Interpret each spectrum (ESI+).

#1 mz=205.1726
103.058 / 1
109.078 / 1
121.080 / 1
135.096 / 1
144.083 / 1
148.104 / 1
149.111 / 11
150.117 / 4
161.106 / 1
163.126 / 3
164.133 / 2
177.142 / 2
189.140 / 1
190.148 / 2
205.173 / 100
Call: Neutral losses: C2H4 to 177.142, C3H6 to 163.126, C4H8 to 149.111. Retention time: 3.2 min.

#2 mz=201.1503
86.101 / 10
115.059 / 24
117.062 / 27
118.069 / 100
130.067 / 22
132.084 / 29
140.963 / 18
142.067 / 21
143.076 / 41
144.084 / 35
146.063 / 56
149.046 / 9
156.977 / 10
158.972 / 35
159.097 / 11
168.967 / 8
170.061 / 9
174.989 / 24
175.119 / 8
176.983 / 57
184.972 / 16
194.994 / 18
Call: Not annotated. Retention time: 1.7 min.

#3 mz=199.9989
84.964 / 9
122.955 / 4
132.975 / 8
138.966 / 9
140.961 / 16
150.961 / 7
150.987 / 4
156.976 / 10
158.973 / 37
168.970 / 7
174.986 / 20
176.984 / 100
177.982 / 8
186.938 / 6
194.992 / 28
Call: Reads as inorganic or metal-containing ion. Confidence 0.80. Retention time: 12.5 min.

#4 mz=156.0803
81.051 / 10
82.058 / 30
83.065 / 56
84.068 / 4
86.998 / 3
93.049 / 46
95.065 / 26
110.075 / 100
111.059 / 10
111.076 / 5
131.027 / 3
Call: Neutral losses: CH3NO to 111.059, CH2O2 to 110.075. Retention time: 0.2 min.

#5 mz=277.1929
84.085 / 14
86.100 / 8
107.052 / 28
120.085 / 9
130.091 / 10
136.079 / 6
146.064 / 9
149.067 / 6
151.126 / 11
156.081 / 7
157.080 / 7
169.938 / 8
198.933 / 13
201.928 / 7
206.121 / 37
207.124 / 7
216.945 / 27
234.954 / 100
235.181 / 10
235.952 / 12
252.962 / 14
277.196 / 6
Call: Not annotated. Retention time: 1.0 min.

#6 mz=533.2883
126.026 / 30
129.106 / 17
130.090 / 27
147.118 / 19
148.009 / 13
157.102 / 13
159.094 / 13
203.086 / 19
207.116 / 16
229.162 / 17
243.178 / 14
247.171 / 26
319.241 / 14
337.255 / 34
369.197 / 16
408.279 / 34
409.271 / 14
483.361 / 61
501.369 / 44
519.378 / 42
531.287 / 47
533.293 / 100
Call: No annotation. Retention time: 4.5 min.

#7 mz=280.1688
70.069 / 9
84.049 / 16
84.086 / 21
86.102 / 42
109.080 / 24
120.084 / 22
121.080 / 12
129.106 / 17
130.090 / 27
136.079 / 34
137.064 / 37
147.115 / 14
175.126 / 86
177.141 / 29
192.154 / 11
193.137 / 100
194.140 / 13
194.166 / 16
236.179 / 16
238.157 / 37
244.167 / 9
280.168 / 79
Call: Unknown. Retention time: 2.6 min.

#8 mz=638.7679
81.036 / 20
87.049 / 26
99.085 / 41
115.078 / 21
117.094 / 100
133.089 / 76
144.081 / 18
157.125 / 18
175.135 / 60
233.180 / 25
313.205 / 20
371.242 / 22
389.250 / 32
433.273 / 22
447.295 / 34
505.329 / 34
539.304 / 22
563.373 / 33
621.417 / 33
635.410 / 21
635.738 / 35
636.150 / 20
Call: No confident match or formula. Retention time: 8.8 min.

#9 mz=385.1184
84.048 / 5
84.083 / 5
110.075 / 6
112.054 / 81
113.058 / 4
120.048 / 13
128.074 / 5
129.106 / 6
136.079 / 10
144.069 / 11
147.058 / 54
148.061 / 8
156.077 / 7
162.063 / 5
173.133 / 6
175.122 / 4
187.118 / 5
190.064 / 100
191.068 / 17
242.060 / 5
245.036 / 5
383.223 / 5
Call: Formula candidates: C15H21N4O6S+ 0.09. Retention time: 2.5 min.

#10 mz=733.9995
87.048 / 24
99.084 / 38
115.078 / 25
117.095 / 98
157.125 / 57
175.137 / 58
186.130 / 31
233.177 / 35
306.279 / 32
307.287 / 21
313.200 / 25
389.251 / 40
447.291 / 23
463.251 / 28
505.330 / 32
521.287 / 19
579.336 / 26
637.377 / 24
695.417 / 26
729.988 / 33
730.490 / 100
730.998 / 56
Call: No confident match or formula. Retention time: 8.3 min.

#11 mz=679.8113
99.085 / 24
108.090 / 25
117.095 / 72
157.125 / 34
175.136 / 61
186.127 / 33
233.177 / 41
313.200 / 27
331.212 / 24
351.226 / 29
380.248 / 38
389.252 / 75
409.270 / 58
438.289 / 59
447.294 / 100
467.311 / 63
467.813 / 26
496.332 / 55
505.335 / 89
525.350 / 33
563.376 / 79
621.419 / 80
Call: No confident match or formula. Retention time: 11.1 min.

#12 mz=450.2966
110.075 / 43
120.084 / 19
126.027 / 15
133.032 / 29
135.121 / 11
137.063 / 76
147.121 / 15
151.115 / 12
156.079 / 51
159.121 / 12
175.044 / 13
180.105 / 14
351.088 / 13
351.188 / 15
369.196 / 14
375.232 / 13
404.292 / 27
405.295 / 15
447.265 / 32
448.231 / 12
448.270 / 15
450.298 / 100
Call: Best ion formula, uncertain: C24H40N3O5+. A better scan would help confirm this. Retention time: 4.5 min.

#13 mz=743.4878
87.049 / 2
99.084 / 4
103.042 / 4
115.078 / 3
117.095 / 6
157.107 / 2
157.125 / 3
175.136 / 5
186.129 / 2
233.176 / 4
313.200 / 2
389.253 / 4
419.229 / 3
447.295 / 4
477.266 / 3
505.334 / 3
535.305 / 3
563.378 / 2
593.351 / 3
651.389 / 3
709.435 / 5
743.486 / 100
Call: Unknown. Retention time: 8.5 min.

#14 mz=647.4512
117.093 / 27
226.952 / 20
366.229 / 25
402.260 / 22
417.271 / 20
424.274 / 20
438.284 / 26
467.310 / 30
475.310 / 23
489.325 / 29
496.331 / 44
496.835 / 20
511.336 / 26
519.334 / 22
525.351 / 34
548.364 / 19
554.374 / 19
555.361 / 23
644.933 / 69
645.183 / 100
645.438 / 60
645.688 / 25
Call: Unknown. Retention time: 12.0 min.

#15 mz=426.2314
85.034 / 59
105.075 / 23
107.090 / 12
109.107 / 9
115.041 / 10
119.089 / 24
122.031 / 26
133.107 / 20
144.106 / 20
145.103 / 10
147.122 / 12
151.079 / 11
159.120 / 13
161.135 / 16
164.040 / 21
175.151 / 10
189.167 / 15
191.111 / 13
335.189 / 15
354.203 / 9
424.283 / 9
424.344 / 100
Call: Unknown. Retention time: 6.6 min.

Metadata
Organism: Mus musculus
Mass spectrometer: impact
Run details: infection phase: post; health: Chagas disease (infected); extract: 50% methanol; time: day 10 post-infection; material: feces; latitude and longitude as deposited: 32.84 N, 117.26 W; treatment: Trypanosoma cruzi infection (CL+Luc); method: LC-MS C18 positive ESI, maXis Impact
Tags: Chagas, fecal, Trypanosoma cruzi
Accession: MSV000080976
